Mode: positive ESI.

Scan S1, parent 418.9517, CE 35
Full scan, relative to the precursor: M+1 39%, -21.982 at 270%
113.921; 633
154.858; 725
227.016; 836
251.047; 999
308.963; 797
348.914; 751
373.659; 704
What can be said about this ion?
Reads as inorganic or metal-containing ion. Confidence 0.65. Eluted at 14.3 min.

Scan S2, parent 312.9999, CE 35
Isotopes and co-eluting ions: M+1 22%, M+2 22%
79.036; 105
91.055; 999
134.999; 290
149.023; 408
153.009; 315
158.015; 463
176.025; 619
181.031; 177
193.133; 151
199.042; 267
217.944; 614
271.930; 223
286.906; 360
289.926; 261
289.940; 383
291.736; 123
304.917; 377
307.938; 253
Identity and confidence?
Small ions: 149.023 C8H5O3+, 91.055 C7H7+. Commonly read as 149.023 (phthalate), 91.055 (benzyl or tropylium), though other structures fit. No formula scored well. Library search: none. Eluted at 14.3 min.

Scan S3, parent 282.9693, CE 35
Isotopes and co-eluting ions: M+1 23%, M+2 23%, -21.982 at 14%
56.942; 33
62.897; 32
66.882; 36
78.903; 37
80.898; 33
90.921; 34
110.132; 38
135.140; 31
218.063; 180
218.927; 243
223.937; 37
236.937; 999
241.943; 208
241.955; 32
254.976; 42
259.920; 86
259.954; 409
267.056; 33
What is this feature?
Reads as inorganic or metal-containing ion. Confidence 0.80. Eluted at 14.4 min.

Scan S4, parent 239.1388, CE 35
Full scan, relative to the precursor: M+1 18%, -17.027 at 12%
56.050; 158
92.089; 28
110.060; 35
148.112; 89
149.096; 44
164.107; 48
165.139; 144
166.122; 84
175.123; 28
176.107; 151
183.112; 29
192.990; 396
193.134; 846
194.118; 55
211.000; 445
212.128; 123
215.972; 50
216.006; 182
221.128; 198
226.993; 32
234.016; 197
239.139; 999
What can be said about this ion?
Ion formula probably C12H19N2O3+. Confidence 0.71. Eluted at 14.5 min.
Peak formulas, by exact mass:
56.050 C3H6N+
110.060 C6H8NO+
148.112 C10H14N+ (C2H5NO3 lost)
149.096 C10H13O+ (C2H6N2O2 lost)
164.107 C10H14NO+ (C2H5NO2 lost)
165.139 C10H17N2+ (C2H2O3 lost)
166.122 C10H16NO+ (C2H3NO2 lost)
176.107 C11H14NO+ (CH5NO2 lost)
193.134 C11H17N2O+ (CH2O2 lost)
194.118 C11H16NO2+ (CH3NO lost)
212.128 C11H18NO3+ (HCN lost)
221.128 C12H17N2O2+ (H2O lost)
239.139 C12H19N2O3+ (precursor)

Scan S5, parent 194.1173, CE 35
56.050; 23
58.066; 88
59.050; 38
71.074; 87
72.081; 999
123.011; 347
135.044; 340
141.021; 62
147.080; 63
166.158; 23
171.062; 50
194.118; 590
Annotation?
Likely formula C11H15NO2 ([M+H]+, ion C11H16NO2+). Confidence 0.80. The spectrum may be mixed. Eluted at 14.5 min.
Peak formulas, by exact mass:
58.066 C3H8N+
72.081 C4H10N+
135.044 C8H7O2+ (C3H9N lost)
147.080 C10H11O+ (CH5NO lost)
194.118 C11H16NO2+ (precursor)
Candidates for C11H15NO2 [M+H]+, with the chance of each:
3,4-Methylenedioxy-N-methylamphetamine (MDMA), CNC(C)Cc1ccc2c(c1)OCO2: 5%
1,3-Benzodioxolylbutanamine, CCC(N)Cc1ccc2c(c1)OCO2: 5%
something else: 90%

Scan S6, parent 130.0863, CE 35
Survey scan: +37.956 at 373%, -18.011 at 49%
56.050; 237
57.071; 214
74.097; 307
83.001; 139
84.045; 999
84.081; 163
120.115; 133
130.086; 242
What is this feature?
Likely formula C6H11NO2 ([M+H]+, ion C6H12NO2+). Likely class: Carboxylic acids and derivatives. Confidence 0.87. Eluted at 14.6 min.
Peak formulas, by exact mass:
56.050 C3H6N+ (C3H6O2 lost)
57.071 C4H9+ (C2H3NO2 lost)
74.097 C4H12N+ (C2O2 lost)
84.045 C4H6NO+ (C2H6O lost)
84.081 C5H10N+ (CH2O2 lost)
130.086 C6H12NO2+ (precursor)
Candidates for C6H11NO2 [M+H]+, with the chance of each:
Pipecolic acid, O=C(O)C1CCCCN1: 31%
something else: 69%

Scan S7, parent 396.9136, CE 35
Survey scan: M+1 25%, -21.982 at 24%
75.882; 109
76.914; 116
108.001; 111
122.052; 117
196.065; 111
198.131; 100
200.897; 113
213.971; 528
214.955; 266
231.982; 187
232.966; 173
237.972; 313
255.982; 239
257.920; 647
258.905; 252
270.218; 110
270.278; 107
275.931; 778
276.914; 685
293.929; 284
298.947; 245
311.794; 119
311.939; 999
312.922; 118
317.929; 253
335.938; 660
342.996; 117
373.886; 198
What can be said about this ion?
Reads as inorganic or metal-containing ion. Confidence 0.80. Eluted at 14.6 min.

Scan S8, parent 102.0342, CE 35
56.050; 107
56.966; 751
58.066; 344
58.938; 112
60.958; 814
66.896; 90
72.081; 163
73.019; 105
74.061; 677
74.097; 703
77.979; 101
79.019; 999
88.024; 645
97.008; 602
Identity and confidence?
No formula scored well. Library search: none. Eluted at 14.6 min.

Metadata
Acquired on: Q Exactive
Study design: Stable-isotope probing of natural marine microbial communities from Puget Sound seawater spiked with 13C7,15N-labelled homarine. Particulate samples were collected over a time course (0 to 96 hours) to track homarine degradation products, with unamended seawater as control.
Method: HILIC positive mode DDA
Material: marine particulate matter on filter
Dose: 90 nM
Treatment: 13C7,15N-labelled homarine
Time: 6 hours
Latitude and longitude as deposited: 48.15 N, 123.01 W
Setting: Puget Sound seawater, 8 m depth, summer
Data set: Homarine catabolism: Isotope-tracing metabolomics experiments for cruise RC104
